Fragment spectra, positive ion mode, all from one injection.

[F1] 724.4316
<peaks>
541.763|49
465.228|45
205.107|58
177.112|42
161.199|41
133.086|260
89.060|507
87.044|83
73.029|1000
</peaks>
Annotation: Likely formula C31H62O17 ([M+NH4]+, ion C31H66NO17+). (p = 0.81). Elutes at 3.1 min.
Peak formulas, by exact mass: 205.107 = C9H17O5+ | 177.112 = C8H17O4+ | 133.086 = C6H13O3+ | 89.060 = C4H9O2+ | 87.044 = C4H7O2+ | 73.029 = C3H5O2+
Possible structures for C31H62O17 [M+NH4]+ (probability): O=C(O)CCOCCOCCOCCOCCOCCOCCOCCOCCOCCOCCOCCOCCOCCOCCO (15%) | O=COCCOCCOCCOCCOCCOCCOCCOCCOCCOCCOCCOCCOCCOCCOCCO (in silico) (10%) | COC(=O)COCCOCCOCCOCCOCCOCCOCCOCCOCCOCCOCCOCCOCCOCCO (8%) | something else (67%)

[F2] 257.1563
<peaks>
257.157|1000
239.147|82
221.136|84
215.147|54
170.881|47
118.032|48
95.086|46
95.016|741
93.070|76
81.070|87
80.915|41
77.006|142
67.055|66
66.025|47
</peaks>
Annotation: Best ion formula, uncertain: C14H25O2S+. (p = 0.61). Elutes at 3.3 min.
Peak formulas, by exact mass: 257.157 = precursor | 239.147 = C14H23OS+ loss of H2O | 215.147 = C12H23OS+ loss of C2H2O | 95.086 = C7H11+ loss of C7H14O2S | 95.016 = C2H7O2S+ loss of C12H18 | 93.070 = C7H9+ loss of C7H16O2S | 81.070 = C6H9+ loss of C8H16O2S | 77.006 = C2H5OS+ loss of C12H20O | 67.055 = C5H7+ loss of C9H18O2S

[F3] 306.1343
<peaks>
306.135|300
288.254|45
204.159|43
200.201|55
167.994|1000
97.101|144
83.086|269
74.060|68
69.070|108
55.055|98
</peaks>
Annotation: Best ion formula, uncertain: C17H24NS2+. (p = 0.51). Elutes at 3.3 min.
Peak formulas, by exact mass: 306.135 = precursor | 167.994 = C7H6NS2+ loss of C10H18 | 97.101 = C7H13+ | 83.086 = C6H11+ | 69.070 = C5H9+ | 55.055 = C4H7+

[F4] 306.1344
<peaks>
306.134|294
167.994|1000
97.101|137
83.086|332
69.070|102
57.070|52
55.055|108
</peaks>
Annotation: Best ion formula, uncertain: C17H24NS2+. (p = 0.51). Elutes at 3.8 min.
Peak formulas, by exact mass: 306.134 = precursor | 167.994 = C7H6NS2+ loss of C10H18 | 97.101 = C7H13+ | 83.086 = C6H11+ | 69.070 = C5H9+ | 57.070 = C4H9+ | 55.055 = C4H7+

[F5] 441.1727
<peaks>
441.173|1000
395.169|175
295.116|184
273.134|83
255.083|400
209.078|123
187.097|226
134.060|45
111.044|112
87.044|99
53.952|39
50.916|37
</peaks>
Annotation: Best ion formula, uncertain: C19H30NaO10+. (p = 0.51). Elutes at 3.9 min.
Peak formulas, by exact mass: 441.173 = precursor | 395.169 = C18H28NaO8+ loss of CH2O2 | 295.116 = C13H20NaO6+ loss of C6H10O4 | 273.134 = C13H21O6+ loss of C6H9NaO4 | 255.083 = C10H16NaO6+ loss of C9H14O4 | 209.078 = C9H14NaO4+ | 187.097 = C9H15O4+ | 111.044 = C6H7O2+ | 87.044 = C4H7O2+

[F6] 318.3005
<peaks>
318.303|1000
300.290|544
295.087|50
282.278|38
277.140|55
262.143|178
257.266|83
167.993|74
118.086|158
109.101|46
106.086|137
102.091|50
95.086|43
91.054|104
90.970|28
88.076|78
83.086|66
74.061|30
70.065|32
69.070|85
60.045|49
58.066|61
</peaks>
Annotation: Mass differences fit H2O to 300.290. Fragments with one fitting formula: 118.086 C5H12NO2+, 109.101 C8H13+, 106.086 C4H12NO2+, 102.091 C5H12NO+, 95.086 C7H11+, 91.054 C7H7+, 88.076 C4H10NO+, 83.086 C6H11+, 74.061 C3H8NO+, 70.065 C4H8N+, 69.070 C5H9+, 60.045 C2H6NO+, 58.066 C3H8N+. Elutes at 3.9 min.

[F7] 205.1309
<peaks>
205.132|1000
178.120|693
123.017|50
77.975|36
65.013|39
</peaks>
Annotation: Likely formula C10H18N2O ([M+Na]+, ion C10H18N2NaO+). (p = 0.77). Elutes at 3.0 min.
Peak formulas, by exact mass: 205.132 = precursor | 178.120 = C9H17NNaO+ loss of HCN | 65.013 = C3HN2+ loss of C7H17NaO

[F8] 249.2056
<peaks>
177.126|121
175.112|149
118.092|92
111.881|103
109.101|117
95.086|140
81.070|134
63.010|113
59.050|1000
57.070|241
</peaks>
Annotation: Best ion formula, uncertain: C13H29O4+. (p = 0.58). Elutes at 3.7 min.
Peak formulas, by exact mass: 109.101 = C8H13+ loss of C5H16O4 | 95.086 = C7H11+ loss of C6H18O4 | 81.070 = C6H9+ loss of C7H20O4 | 59.050 = C3H7O+ loss of C10H22O3 | 57.070 = C4H9+ loss of C9H20O4
Possible structures for C13H28O4 [M+H]+ (probability): 1-[1-(1-butoxypropan-2-yloxy)propan-2-yloxy]propan-1-ol, CCCCOCC(C)OCC(C)OC(O)CC (14%) | Tri(propylene glycol) butyl ether, CCCCOCC(C)OCC(C)OCC(C)O (5%) | Tripropylene glycol butyl ether, CCCCOC(CC)OC(C)COC(O)CC (4%) | something else (77%)

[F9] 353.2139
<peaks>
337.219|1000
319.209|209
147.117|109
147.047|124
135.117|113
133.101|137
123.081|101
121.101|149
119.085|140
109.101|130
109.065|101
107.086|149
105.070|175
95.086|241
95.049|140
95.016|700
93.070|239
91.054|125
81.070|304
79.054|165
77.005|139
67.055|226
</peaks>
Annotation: Best ion formula, uncertain: C20H33O3S+. (p = 0.77). Elutes at 4.0 min.
Peak formulas, by exact mass: 147.117 = C11H15+ | 147.047 = C6H11O2S+ | 135.117 = C10H15+ | 133.101 = C10H13+ | 123.081 = C8H11O+ | 121.101 = C9H13+ | 119.085 = C9H11+ | 109.101 = C8H13+ | 109.065 = C7H9O+ | 107.086 = C8H11+ | 105.070 = C8H9+ | 95.086 = C7H11+ | 95.049 = C6H7O+ | 95.016 = C2H7O2S+ | 93.070 = C7H9+ | 91.054 = C7H7+ | 81.070 = C6H9+ | 79.054 = C6H7+ | 77.005 = C2H5OS+ | 67.055 = C5H7+

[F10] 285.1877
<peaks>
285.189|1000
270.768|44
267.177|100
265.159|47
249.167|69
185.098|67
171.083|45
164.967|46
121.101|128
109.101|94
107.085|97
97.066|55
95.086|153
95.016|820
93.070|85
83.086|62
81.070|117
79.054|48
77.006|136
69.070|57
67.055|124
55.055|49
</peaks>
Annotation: Candidate ion formulas, none certain: C16H29O2S+ (82% of fragment height). Mass differences fit H2O to 267.177. Fragments with one fitting formula: 121.101 C9H13+, 109.101 C8H13+, 107.085 C8H11+, 95.086 C7H11+, 93.070 C7H9+, 83.086 C6H11+, 81.070 C6H9+, 79.054 C6H7+, 69.070 C5H9+, 67.055 C5H7+, 55.055 C4H7+. Elutes at 4.0 min.

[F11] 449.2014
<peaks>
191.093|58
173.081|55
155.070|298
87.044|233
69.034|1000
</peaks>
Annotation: Likely CC(O)CC(=O)OC(C)CC(=O)OC(C)CC(=O)OC(C)CC(=O)OC(C)CC(=O)O (C20H32O11, [M+H]+). Class: Carboxylic acids and derivatives. (p = 0.77). Elutes at 3.6 min.
Peak formulas, by exact mass: 173.081 = C8H13O4+ | 155.070 = C8H11O3+ | 87.044 = C4H7O2+ | 69.034 = C4H5O+
Possible structures for C20H32O11 [M+H]+ (probability): CC(O)CC(=O)OC(C)CC(=O)OC(C)CC(=O)OC(C)CC(=O)OC(C)CC(=O)O (77%) | something else (23%)

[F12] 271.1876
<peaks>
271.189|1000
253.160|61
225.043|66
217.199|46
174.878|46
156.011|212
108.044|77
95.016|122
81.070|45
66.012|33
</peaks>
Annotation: No confident match or formula. Elutes at 2.9 min.

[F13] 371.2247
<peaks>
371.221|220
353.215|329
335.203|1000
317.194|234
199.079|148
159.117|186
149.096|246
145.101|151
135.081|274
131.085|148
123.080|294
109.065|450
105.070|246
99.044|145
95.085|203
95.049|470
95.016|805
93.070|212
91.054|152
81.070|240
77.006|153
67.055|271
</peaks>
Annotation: Candidate ion formulas, none certain: C20H35O4S+ (100% of fragment height). Under C20H35O4S+: fragments: 353.215 C20H33O3S+, 335.203 C20H31O2S+, 317.194 C20H29OS+, 199.079 C10H15O2S+, 159.117 C12H15+, 149.096 C10H13O+, 145.101 C11H13+, 135.081 C9H11O+, 131.085 C10H11+, 123.080 C8H11O+, 109.065 C7H9O+, 105.070 C8H9+, 99.044 C5H7O2+, 95.085 C7H11+, 95.049 C6H7O+, 95.016 C2H7O2S+, 93.070 C7H9+, 91.054 C7H7+, 81.070 C6H9+, 77.006 C2H5OS+, 67.055 C5H7+. Mass differences fit H2O to 353.215, 3 H2O to 317.194. Elutes at 3.3 min.

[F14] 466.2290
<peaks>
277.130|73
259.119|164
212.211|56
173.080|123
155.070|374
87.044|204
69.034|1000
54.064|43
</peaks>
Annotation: Tentatively CC(O)CC(=O)OC(C)CC(=O)OC(C)CC(=O)OC(C)CC(=O)OC(C)CC(=O)O (C20H32O11, [M+NH4]+). Class: Carboxylic acids and derivatives. (p = 0.67). Elutes at 3.6 min.
Peak formulas, by exact mass: 259.119 = C12H19O6+ | 173.080 = C8H13O4+ | 155.070 = C8H11O3+ | 87.044 = C4H7O2+ | 69.034 = C4H5O+
Possible structures for C20H32O11 [M+NH4]+ (probability): CC(O)CC(=O)OC(C)CC(=O)OC(C)CC(=O)OC(C)CC(=O)OC(C)CC(=O)O (67%) | something else (33%)

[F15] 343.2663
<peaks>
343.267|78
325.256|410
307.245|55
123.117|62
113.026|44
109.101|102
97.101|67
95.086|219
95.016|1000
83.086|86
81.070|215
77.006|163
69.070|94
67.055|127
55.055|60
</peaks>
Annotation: Likely formula C20H38O2S ([M+H]+, ion C20H39O2S+). (p = 0.74). Elutes at 3.8 min.
Peak formulas, by exact mass: 343.267 = precursor | 325.256 = C20H37OS+ loss of H2O | 307.245 = C20H35S+ loss of 2 H2O | 123.117 = C9H15+ | 109.101 = C8H13+ | 97.101 = C7H13+ | 95.086 = C7H11+ | 95.016 = C2H7O2S+ | 83.086 = C6H11+ | 81.070 = C6H9+ | 77.006 = C2H5OS+ | 69.070 = C5H9+ | 67.055 = C5H7+ | 55.055 = C4H7+
Possible structures for C20H38O2S [M+H]+ (probability): CCCCCC=CCC=CCCCCCCCCS(=O)CCO (in silico) (18%) | something else (82%)

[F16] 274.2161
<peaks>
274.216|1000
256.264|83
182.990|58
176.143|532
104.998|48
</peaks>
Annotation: Likely formula C18H27NO ([M+H]+, ion C18H28NO+). (p = 0.89). Elutes at 3.3 min.
Peak formulas, by exact mass: 274.216 = precursor | 176.143 = C12H18N+ loss of C6H10O

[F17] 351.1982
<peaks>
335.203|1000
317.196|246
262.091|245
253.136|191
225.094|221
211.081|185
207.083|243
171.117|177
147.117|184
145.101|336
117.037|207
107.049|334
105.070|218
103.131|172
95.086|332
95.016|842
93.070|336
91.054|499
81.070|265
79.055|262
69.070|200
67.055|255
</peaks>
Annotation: Best ion formula, uncertain: C20H31O3S+. (p = 0.60). Elutes at 3.8 min.
Peak formulas, by exact mass: 225.094 = C12H17O2S+ loss of C8H14O | 207.083 = C12H15OS+ loss of C8H16O2 | 171.117 = C13H15+ loss of C7H16O3S | 147.117 = C11H15+ | 145.101 = C11H13+ | 117.037 = C5H9OS+ | 107.049 = C7H7O+ | 105.070 = C8H9+ | 95.086 = C7H11+ | 95.016 = C2H7O2S+ | 93.070 = C7H9+ | 91.054 = C7H7+ | 81.070 = C6H9+ | 79.055 = C6H7+ | 69.070 = C5H9+ | 67.055 = C5H7+

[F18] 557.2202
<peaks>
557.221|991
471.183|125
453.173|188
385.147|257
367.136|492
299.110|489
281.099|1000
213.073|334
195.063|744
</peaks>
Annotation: Likely CC(O)CC(=O)OC(C)CC(=O)OC(C)CC(=O)OC(C)CC(=O)OC(C)CC(=O)OC(C)CC(=O)O (C24H38O13, [M+Na]+). Class: Carboxylic acids and derivatives. (p = 0.79). Elutes at 4.0 min.
Peak formulas, by exact mass: 557.221 = precursor | 471.183 = C20H32NaO11+ loss of C4H6O2 | 453.173 = C20H30NaO10+ loss of C4H8O3 | 385.147 = C16H26NaO9+ loss of C8H12O4 | 367.136 = C16H24NaO8+ loss of C8H14O5 | 299.110 = C12H20NaO7+ | 281.099 = C12H18NaO6+ | 213.073 = C8H14NaO5+ | 195.063 = C8H12NaO4+
Possible structures for C24H38O13 [M+Na]+ (probability): CC(O)CC(=O)OC(C)CC(=O)OC(C)CC(=O)OC(C)CC(=O)OC(C)CC(=O)OC(C)CC(=O)O (79%) | something else (21%)

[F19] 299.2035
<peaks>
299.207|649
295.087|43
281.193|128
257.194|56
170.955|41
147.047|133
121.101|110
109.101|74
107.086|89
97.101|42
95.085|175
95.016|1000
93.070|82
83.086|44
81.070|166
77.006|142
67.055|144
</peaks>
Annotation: Candidate ion formulas, none certain: C17H31O2S+ (87% of fragment height). Under C17H31O2S+: fragment formulas: 281.193 C17H29OS+, 257.194 C15H29OS+, 147.047 C6H11O2S+, 121.101 C9H13+, 109.101 C8H13+, 107.086 C8H11+, 97.101 C7H13+, 95.085 C7H11+, 95.016 C2H7O2S+, 93.070 C7H9+, 83.086 C6H11+, 81.070 C6H9+, 77.006 C2H5OS+, 67.055 C5H7+. Mass differences fit H2O to 281.193. Elutes at 3.9 min.

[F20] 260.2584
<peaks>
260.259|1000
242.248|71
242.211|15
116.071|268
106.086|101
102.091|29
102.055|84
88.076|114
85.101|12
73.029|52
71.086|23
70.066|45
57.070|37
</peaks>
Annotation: Best ion formula, uncertain: C15H34NO2+. (p = 0.52). Elutes at 3.9 min.
Peak formulas, by exact mass: 260.259 = precursor | 242.248 = C15H32NO+ loss of H2O | 106.086 = C4H12NO2+ loss of C11H22 | 102.091 = C5H12NO+ loss of C10H22O | 88.076 = C4H10NO+ loss of C11H24O | 85.101 = C6H13+ loss of C9H21NO2 | 73.029 = C3H5O2+ loss of C12H29N | 71.086 = C5H11+ loss of C10H23NO2 | 70.066 = C4H8N+ loss of C11H26O2 | 57.070 = C4H9+
Possible structures for C15H30O2 [M+NH4]+ (probability): Pentadecanoic acid, CCCCCCCCCCCCCCC(=O)O (17%) | something else (83%)

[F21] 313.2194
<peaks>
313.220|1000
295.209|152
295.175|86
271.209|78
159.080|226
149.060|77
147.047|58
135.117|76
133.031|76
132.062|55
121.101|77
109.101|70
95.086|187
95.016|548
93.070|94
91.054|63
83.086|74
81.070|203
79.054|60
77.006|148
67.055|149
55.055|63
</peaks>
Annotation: Best ion formula, uncertain: C18H33O2S+. (p = 0.83). Elutes at 3.9 min.
Peak formulas, by exact mass: 313.220 = precursor | 295.209 = C18H31OS+ loss of H2O | 271.209 = C16H31OS+ loss of C2H2O | 147.047 = C6H11O2S+ loss of C12H22 | 135.117 = C10H15+ loss of C8H18O2S | 133.031 = C5H9O2S+ loss of C13H24 | 121.101 = C9H13+ loss of C9H20O2S | 109.101 = C8H13+ | 95.086 = C7H11+ | 95.016 = C2H7O2S+ | 93.070 = C7H9+ | 91.054 = C7H7+ | 83.086 = C6H11+ | 81.070 = C6H9+ | 79.054 = C6H7+ | 77.006 = C2H5OS+ | 67.055 = C5H7+ | 55.055 = C4H7+

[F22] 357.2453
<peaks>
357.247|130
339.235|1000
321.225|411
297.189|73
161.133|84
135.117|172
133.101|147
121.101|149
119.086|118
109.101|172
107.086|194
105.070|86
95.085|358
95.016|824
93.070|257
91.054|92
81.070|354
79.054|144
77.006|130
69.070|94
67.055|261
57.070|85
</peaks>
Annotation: Candidate ion formulas, none certain: C20H37O3S+ (100% of fragment height). Under C20H37O3S+: fragments: 339.235 C20H35O2S+, 321.225 C20H33OS+, 161.133 C12H17+, 135.117 C10H15+, 133.101 C10H13+, 121.101 C9H13+, 119.086 C9H11+, 109.101 C8H13+, 107.086 C8H11+, 105.070 C8H9+, 95.085 C7H11+, 95.016 C2H7O2S+, 93.070 C7H9+, 91.054 C7H7+, 81.070 C6H9+, 79.054 C6H7+, 77.006 C2H5OS+, 69.070 C5H9+, 67.055 C5H7+, 57.070 C4H9+. Mass differences fit H2O to 339.235, 2 H2O to 321.225. Elutes at 3.5 min.

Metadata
Acquired on: Q Exactive
Run type: blank
Study: Bacteriophage
Accession: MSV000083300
